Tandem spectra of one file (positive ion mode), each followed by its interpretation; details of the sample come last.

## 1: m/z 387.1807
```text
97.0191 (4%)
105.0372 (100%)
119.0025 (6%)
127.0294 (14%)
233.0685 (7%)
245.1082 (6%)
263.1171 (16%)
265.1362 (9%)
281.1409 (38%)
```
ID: No annotation. Retention time: 3.8 min.

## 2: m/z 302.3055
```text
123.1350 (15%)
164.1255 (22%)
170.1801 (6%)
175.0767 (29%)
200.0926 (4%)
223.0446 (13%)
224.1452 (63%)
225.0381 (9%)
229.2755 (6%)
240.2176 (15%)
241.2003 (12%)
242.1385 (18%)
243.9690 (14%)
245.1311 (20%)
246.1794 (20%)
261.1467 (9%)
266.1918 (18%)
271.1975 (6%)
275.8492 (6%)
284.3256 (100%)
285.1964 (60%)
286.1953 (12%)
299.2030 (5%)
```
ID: Ion formula probably C18H40NO2+. Some main peaks are unassigned, so the spectrum may be mixed. Retention time: 6.7 min.

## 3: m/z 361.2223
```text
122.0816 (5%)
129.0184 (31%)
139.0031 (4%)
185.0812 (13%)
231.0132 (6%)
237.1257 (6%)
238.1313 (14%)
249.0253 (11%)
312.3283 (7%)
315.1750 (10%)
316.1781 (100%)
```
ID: Ion formula probably C18H33O7+. Retention time: 8.5 min.

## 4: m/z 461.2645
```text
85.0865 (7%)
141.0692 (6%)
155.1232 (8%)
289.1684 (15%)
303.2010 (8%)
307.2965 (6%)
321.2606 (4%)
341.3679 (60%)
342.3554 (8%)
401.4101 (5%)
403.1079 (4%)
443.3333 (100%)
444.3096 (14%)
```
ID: The ion is C21H43NaO7P+. A better scan would help confirm this. Some main peaks are unassigned, so the spectrum may be mixed. Retention time: 9.7 min.

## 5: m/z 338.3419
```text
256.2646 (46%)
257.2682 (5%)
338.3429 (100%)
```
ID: Likely N-cyclohexylhexadecanamide, CCCCCCCCCCCCCCCC(=O)NC1CCCCC1 or a close isomer (C22H43NO, [M+H]+). Class: Fatty Acyls. (p = 0.75). Retention time: 12.7 min.
Chance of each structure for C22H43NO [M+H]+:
  N-cyclohexylhexadecanamide, CCCCCCCCCCCCCCCC(=O)NC1CCCCC1 (75%)
  other (25%)
Peak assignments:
  256.2646 C16H34NO+ loss of C6H10
  338.3429 C22H44NO+ precursor

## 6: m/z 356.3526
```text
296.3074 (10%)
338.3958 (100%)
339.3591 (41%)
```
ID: The ion is C22H46NO2+. Another ion of the same compound would help confirm this. Retention time: 14.4 min.

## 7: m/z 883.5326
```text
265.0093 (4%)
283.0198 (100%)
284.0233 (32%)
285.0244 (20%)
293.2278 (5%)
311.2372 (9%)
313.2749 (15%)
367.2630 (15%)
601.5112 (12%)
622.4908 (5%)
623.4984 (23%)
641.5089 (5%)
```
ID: A weak lead: PI 36:3, C45H81O13P, [M+Na]+. (p = 0.57). Retention time: 15.0 min.
Peak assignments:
  265.0093 C6H11NaO8P+
  283.0198 C6H13NaO9P+
  293.2278 C22H29+
  311.2372 C22H31O+
  313.2749 C19H37O3+
  641.5089 C41H70O3P+

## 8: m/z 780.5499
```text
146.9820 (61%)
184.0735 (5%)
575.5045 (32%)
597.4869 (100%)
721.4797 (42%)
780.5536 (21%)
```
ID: C42H80NNaO8P+; most likely C42H80NO8P as [M+Na]+. No structure assigned. (p = 0.83). Retention time: 19.6 min.
Peak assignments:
  146.9820 C2H5NaO4P+
  721.4797 C39H71NaO8P+ loss of C3H9N
  780.5536 C42H80NNaO8P+ precursor

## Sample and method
Organism or sample type: Homo sapiens
Instrument: LTQ Orbitrap Velos
Study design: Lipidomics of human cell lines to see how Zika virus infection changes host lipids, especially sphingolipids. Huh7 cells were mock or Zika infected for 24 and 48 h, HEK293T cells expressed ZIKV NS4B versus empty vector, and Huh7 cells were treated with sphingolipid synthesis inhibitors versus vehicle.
Method: positive ion mode lipidomics, LC-MS/MS
Dose: 30 uM
Strain: Huh7 cell line
Time: 72 h
Material: cultured cells (lipid extract)
Data set: A global lipid map defines a network essential for Zika virus replication
